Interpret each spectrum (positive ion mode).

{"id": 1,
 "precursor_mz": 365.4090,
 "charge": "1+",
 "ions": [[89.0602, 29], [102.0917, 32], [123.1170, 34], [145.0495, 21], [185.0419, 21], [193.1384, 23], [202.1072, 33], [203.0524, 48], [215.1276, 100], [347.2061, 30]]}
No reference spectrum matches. No confident formula. By mass alone: 102.0917 C5H12NO+, 89.0602 C4H9O2+. Often a marker: 89.0602 (polyethylene glycol unit); isomers are possible. Collision energy 25.

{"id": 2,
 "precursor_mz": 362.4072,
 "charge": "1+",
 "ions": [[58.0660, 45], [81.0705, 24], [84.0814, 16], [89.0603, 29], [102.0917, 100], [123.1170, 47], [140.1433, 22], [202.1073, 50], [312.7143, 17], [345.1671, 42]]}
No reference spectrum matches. No confident formula. By mass alone: 102.0917 C5H12NO+, 89.0603 C4H9O2+, 84.0814 C5H10N+, 81.0705 C6H9+, 58.0660 C3H8N+. Often a marker: 89.0603 (polyethylene glycol unit), 84.0814 (lysine or pipecolate immonium); isomers are possible. Collision energy 25.

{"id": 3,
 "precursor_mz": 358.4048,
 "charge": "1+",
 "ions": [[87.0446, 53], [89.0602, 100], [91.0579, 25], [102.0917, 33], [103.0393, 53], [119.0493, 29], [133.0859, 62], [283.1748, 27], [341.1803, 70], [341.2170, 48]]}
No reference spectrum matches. No confident formula. By mass alone: 103.0393 C4H7O3+, 102.0917 C5H12NO+, 89.0602 C4H9O2+, 87.0446 C4H7O2+. Often a marker: 89.0602 (polyethylene glycol unit); isomers are possible. Collision energy 25.

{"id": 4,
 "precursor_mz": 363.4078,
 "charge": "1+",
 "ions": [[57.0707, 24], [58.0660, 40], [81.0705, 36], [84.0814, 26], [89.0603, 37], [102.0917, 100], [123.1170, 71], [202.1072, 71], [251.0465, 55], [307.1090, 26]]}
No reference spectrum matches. No confident formula. By mass alone: 102.0917 C5H12NO+, 89.0603 C4H9O2+, 84.0814 C5H10N+, 81.0705 C6H9+, 58.0660 C3H8N+, 57.0707 C4H9+. Often a marker: 89.0603 (polyethylene glycol unit), 84.0814 (lysine or pipecolate immonium); isomers are possible. Collision energy 25.

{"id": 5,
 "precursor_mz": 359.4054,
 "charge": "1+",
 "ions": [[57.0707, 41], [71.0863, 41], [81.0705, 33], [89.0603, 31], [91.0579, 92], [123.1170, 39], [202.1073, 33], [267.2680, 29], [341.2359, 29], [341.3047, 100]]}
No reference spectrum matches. No confident formula. By mass alone: 89.0603 C4H9O2+, 81.0705 C6H9+, 71.0863 C5H11+, 57.0707 C4H9+. Often a marker: 89.0603 (polyethylene glycol unit); isomers are possible. Collision energy 25.

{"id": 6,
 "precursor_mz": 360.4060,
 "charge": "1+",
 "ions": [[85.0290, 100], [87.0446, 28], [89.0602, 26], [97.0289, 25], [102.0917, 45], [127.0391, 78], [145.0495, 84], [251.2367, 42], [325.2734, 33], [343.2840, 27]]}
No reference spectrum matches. No confident formula. By mass alone: 102.0917 C5H12NO+, 97.0289 C5H5O2+, 89.0602 C4H9O2+, 87.0446 C4H7O2+, 85.0290 C4H5O2+. Often a marker: 89.0602 (polyethylene glycol unit); isomers are possible. Collision energy 25.

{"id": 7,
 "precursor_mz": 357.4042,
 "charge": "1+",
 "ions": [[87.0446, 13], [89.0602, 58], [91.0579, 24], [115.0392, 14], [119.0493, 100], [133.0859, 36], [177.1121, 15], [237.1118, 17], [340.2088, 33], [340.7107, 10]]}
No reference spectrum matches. No confident formula. By mass alone: 89.0602 C4H9O2+, 87.0446 C4H7O2+. Often a marker: 89.0602 (polyethylene glycol unit); isomers are possible. Collision energy 25.

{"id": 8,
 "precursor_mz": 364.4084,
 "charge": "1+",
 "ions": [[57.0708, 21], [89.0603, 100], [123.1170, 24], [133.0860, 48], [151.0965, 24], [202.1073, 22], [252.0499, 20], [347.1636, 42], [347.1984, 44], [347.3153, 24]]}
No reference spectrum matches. No confident formula. By mass alone: 89.0603 C4H9O2+. Often a marker: 89.0603 (polyethylene glycol unit); isomers are possible. Collision energy 25.

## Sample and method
Organism or sample type: Mus musculus
Acquired on: Thermo Q Exactive Plus Orbitrap
Sample: time: 12 weeks; treatment: vehicle (PBS); material: liver; chromatography: None (Direct infusion); sample source: Liver; condition: PBS
Project: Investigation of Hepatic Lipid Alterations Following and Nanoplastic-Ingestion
